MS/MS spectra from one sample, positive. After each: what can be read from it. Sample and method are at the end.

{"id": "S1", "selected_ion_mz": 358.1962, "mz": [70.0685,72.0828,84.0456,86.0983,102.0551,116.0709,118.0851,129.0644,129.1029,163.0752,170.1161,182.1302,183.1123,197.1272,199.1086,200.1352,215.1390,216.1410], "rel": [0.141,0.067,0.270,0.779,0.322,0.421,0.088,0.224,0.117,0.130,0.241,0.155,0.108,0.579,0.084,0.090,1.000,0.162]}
Fragments with one fitting formula: 129.1029 C6H13N2O+, 116.0709 C5H10NO2+, 102.0551 C4H8NO2+. No formula scored well. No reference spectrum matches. RT 2.3 min.

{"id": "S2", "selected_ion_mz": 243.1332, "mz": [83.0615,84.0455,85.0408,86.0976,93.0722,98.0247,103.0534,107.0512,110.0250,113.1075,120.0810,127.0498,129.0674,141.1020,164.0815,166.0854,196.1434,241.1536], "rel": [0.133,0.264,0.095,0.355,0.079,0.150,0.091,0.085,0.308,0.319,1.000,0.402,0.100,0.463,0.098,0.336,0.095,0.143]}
Likely formula C11H18N2O4 ([M+H]+, ion C11H19N2O4+). This scan alone may not settle the call. RT 0.6 min.

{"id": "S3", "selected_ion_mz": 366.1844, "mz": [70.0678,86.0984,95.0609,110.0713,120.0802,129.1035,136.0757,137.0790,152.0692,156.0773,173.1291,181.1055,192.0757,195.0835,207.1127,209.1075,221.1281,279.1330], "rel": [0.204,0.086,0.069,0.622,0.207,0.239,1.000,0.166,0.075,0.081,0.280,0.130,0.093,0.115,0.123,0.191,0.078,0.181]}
Fragments with one fitting formula: 136.0757 C8H10NO+, 120.0802 C8H10N+, 95.0609 C5H7N2+. Often a marker: 136.0757 (tyrosine immonium), 120.0802 (phenylalanine immonium); isomers are possible. No formula scored well. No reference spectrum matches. RT 2.8 min.

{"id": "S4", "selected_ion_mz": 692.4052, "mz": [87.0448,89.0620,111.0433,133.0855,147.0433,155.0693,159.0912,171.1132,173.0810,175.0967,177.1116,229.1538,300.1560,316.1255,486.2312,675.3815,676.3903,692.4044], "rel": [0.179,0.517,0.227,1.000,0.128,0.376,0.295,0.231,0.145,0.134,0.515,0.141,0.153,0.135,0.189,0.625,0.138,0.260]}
Neutral losses: NH3 to 675.3815. Fragments: 675.3815 C30H59O16+, 133.0855 C6H13O3+. Likely formula C30H58O16 ([M+NH4]+, ion C30H62NO16+). RT 3.5 min.
Ranked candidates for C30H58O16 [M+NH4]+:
  0.08 OCCOCCOCCOCCOCCOCCOC1COC2C(OCCOCCOCCOCCOCCOCCO)COC12 (in silico)
  0.04 O=C(O)CCCCC(=O)OCCOCCOCCOCCOCCOCCOCCOCCOCCOCCOCCOCCO
  0.03 O=C(CCCCC(=O)OCCOCCOCCOCCOCCOCCO)OCCOCCOCCOCCOCCOCCO (in silico)
  0.85 none of these

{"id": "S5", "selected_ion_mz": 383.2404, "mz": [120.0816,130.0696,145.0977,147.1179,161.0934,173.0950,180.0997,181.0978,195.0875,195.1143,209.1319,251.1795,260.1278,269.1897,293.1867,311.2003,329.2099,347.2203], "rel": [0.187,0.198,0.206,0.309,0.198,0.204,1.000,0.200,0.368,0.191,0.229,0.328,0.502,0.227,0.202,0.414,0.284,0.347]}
Neutral losses: 2 H2O to 347.2203, 3 H2O to 329.2099. No formula scored well. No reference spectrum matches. RT 3.5 min.

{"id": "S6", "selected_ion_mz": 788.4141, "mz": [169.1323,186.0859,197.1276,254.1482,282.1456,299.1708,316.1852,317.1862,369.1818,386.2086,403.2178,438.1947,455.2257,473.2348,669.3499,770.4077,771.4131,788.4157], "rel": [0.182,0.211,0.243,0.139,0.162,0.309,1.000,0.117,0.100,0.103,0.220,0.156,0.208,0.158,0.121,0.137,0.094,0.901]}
Neutral losses: H2O to 770.4077. Ion formula probably C33H58N9O13+. RT 2.9 min.

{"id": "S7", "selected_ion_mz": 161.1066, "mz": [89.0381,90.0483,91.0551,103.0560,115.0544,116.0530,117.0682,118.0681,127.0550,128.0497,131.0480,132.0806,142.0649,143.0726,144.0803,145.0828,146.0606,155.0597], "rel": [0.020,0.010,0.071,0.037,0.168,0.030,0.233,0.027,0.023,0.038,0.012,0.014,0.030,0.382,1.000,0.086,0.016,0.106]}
Neutral losses: NH3 to 144.0803. Likely Tryptamine, NCCc1c[nH]c2ccccc12 (C10H12N2, [M+H]+). Likely class: Indoles and derivatives. RT 1.4 min.
Ranked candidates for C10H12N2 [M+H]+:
  0.83 Tryptamine, NCCc1c[nH]c2ccccc12
  0.17 none of these

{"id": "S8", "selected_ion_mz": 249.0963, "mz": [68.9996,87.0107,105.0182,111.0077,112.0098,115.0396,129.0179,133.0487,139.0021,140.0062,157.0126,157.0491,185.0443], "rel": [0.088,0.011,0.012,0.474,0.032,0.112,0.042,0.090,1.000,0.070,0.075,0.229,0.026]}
Likely formula C10H16O7 ([M+H]+, ion C10H17O7+). Some main peaks are unassigned, so the spectrum may be mixed. RT 3.1 min.

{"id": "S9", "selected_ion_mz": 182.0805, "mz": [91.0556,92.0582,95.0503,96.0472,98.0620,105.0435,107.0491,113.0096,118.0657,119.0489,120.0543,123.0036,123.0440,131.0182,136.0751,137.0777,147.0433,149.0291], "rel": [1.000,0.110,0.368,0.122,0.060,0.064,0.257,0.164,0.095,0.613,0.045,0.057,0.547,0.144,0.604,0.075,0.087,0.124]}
Neutral losses: CH2O2 to 136.0751, C2H5NO2 to 107.0491. The ion is C9H12NO3+. This scan alone may not settle the call. RT 0.3 min.

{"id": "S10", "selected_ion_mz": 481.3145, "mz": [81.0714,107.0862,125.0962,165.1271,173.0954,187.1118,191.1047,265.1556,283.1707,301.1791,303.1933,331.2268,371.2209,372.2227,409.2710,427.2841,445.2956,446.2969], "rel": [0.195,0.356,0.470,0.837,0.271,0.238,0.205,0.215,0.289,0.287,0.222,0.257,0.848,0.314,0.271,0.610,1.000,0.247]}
Neutral losses: 2 H2O to 445.2956, 3 H2O to 427.2841. Likely Ecdysterone, CC(C)(O)CCC(O)C(C)(O)C1CCC2(O)C3=CC(=O)C4CC(O)C(O)CC4(C)C3CCC12C or a close isomer (C27H44O7, [M+H]+). RT 3.4 min.
Ranked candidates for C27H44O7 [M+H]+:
  0.30 CC(C(O)C(O)CC(C)(C)O)C1CCC2(O)C3=CC(=O)C4CC(O)C(O)CC4(C)C3CCC12C
  0.30 Ecdysterone, CC(C)(O)CCC(O)C(C)(O)C1CCC2(O)C3=CC(=O)C4CC(O)C(O)CC4(C)C3CCC12C
  0.04 CC(C1CCC2(O)C3=CC(=O)C4CC(O)C(O)CC4(C)C3CCC12C)C(O)(O)CCC(C)(C)O
  0.04 25S-Inokosterone, CC(CO)CCC(O)C(C)(O)C1CCC2(O)C3=CC(=O)C4CC(O)C(O)CC4(C)C3CCC12C
  0.32 none of these

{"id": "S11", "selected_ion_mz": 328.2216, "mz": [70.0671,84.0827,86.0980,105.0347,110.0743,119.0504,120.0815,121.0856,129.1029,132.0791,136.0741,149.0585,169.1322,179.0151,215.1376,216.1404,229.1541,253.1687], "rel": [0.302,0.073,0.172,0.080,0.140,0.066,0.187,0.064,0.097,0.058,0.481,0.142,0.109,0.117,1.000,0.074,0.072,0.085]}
The ion is C16H30N3O4+. This scan alone may not settle the call. RT 2.8 min.

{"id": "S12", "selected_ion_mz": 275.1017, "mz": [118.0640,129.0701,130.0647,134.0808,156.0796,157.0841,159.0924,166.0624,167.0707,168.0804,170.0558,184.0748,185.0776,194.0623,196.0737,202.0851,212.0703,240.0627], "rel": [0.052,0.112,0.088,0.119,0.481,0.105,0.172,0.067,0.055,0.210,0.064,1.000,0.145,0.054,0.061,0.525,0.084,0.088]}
Fragments with one fitting formula: 134.0808 C5H12NO3+, 130.0647 C9H8N+, 129.0701 C10H9+. No formula scored well. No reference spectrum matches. RT 2.8 min.

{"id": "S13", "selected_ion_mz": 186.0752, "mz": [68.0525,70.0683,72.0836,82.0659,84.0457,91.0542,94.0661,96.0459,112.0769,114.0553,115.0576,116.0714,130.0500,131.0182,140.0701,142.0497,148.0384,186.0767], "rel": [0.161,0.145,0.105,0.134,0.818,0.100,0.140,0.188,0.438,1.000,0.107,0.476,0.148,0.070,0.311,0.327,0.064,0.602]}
Neutral losses: CH2O2 to 140.0701. Likely formula C8H11NO4 ([M+H]+, ion C8H12NO4+). RT 0.3 min.

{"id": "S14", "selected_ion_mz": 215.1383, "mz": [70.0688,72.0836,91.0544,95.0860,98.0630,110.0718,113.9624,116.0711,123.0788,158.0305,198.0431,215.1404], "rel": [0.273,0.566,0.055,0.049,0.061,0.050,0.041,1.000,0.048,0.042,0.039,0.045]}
Likely formula C10H18N2O3 ([M+H]+, ion C10H19N2O3+). This scan alone may not settle the call. RT 0.6 min.

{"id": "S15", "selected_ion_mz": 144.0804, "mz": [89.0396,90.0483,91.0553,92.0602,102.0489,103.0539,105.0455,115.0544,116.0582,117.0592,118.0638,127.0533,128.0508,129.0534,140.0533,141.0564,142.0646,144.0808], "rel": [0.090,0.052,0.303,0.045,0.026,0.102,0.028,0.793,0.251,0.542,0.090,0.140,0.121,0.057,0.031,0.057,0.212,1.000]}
Neutral losses: NH3 to 127.0533. The ion is C10H10N+. Another ion of the same compound would help confirm this. RT 1.4 min.

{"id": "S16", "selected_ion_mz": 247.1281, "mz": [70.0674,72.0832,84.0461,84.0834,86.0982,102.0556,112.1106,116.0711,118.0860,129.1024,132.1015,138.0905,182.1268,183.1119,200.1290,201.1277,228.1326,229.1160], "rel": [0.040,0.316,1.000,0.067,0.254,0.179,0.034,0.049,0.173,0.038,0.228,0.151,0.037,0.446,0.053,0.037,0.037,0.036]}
Neutral losses: CH2O2 + H2O to 183.1119, C5H7NO3 to 118.0860. The ion is C10H19N2O5+. This scan alone may not settle the call. Some main peaks are unassigned, so the spectrum may be mixed. RT 0.4 min.

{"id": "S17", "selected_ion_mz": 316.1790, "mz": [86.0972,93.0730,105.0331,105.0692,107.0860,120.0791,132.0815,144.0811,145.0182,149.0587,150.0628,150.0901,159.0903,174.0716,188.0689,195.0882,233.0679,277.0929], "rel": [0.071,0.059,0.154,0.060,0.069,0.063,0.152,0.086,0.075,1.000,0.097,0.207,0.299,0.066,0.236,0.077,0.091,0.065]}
Fragments with one fitting formula: 144.0811 C10H10N+, 107.0860 C8H11+, 105.0692 C8H9+. No formula scored well. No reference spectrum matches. RT 3.4 min.

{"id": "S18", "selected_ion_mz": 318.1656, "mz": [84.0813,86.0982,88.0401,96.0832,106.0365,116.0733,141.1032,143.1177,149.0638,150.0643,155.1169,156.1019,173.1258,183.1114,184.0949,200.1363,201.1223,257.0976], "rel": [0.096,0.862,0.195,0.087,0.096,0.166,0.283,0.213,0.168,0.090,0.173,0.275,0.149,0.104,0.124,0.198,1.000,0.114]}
Likely formula C13H23N3O6 ([M+H]+, ion C13H24N3O6+). RT 0.7 min.

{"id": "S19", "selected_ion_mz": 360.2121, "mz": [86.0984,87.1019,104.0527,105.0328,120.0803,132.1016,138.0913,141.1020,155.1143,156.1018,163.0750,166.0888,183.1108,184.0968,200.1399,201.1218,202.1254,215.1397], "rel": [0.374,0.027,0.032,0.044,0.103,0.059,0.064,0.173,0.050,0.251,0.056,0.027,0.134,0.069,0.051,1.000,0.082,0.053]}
The ion is C16H30N3O6+. This scan alone may not settle the call. RT 3.1 min.

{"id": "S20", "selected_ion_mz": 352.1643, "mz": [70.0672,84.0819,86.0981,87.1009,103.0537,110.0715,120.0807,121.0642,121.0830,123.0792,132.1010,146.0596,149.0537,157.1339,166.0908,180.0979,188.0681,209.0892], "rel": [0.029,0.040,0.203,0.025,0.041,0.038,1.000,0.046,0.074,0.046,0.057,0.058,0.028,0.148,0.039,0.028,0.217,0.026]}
Likely Trp-Phe, NC(Cc1c[nH]c2ccccc12)C(=O)NC(Cc1ccccc1)C(=O)O or a close isomer (C20H21N3O3, [M+H]+). Likely class: Carboxylic acids and derivatives. This scan alone may not settle the call. RT 3.4 min.
Ranked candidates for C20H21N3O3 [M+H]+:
  0.71 Trp-Phe, NC(Cc1c[nH]c2ccccc12)C(=O)NC(Cc1ccccc1)C(=O)O
  0.29 none of these

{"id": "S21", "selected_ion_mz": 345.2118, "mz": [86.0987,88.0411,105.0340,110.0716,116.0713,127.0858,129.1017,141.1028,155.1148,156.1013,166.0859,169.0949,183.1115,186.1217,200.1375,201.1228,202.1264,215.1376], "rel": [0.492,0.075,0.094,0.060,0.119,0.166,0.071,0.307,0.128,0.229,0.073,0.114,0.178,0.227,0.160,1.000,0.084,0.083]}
[M+H]+ of C15H28N4O5; a weak lead is Leu-Asn-Val, CC(C)CC(N)C(=O)NC(CC(N)=O)C(=O)NC(C(=O)O)C(C)C or something close to it. RT 2.5 min.

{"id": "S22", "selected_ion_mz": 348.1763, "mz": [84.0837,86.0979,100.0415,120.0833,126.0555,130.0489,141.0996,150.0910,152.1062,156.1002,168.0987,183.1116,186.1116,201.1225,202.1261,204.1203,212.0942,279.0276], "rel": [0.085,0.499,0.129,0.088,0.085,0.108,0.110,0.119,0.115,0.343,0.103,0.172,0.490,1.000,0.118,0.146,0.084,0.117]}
Likely formula C14H25N3O7 ([M+H]+, ion C14H26N3O7+). Likely class: Polypeptides. This scan alone may not settle the call. RT 0.8 min.

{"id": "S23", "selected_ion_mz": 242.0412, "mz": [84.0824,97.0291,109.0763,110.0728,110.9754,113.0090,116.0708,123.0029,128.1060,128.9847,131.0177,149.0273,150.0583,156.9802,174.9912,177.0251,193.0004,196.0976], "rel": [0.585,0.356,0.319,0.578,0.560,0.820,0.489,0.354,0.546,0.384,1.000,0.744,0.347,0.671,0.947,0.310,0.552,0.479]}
Ion formula probably C8H13KNO5+. Another ion of the same compound would help confirm this. Some main peaks are unassigned, so the spectrum may be mixed. RT 0.3 min.

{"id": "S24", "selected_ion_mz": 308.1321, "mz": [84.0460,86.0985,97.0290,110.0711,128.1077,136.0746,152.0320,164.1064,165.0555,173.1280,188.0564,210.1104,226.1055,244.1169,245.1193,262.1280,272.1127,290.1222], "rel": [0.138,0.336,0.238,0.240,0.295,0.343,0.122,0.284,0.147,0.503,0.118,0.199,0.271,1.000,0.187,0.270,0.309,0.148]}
Neutral losses: H2O to 290.1222, 2 H2O to 272.1127, CH2O2 to 262.1280, CH2O2 + H2O to 244.1169. The ion is C12H22NO8+. This scan alone may not settle the call. RT 0.4 min.

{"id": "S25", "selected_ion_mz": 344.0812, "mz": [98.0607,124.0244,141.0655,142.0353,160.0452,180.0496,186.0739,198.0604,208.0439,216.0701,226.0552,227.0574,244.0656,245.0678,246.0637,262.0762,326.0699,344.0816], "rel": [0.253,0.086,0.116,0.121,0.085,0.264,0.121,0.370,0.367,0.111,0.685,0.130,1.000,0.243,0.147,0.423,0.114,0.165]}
Fragments with one fitting formula: 141.0655 C6H9N2O2+, 98.0607 C5H8NO+. No formula scored well. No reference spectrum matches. RT 0.3 min.

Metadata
Species: Homo sapiens
Instrument: maXis
Preparation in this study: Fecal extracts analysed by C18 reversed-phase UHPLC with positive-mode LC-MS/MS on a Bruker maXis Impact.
Sample metadata: treatment: ketone supplementation with ketogenic diet; time: post supplementation; material: feces; method: C18 RP-UHPLC, positive mode, Bruker maXis Impact
Data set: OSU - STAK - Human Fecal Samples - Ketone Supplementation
